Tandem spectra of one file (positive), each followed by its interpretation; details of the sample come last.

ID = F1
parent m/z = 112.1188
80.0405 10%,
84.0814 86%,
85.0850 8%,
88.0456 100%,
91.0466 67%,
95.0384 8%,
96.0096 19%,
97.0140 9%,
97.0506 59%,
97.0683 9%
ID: No formula scored well. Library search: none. Retention 0.6 min.

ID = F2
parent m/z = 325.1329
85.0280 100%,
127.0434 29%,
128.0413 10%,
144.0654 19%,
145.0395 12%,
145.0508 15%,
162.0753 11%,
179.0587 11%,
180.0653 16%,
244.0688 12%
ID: No formula scored well. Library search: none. Retention 0.8 min.

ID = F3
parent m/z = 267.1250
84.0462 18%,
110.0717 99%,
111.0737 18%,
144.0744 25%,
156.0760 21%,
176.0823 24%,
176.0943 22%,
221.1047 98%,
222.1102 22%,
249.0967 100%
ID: Fragments with one fitting formula: 84.0462 C4H6NO+. Possible markers: 84.0462 (glutamate or glutamine fragment). No formula scored well. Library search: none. Retention 1.1 min.
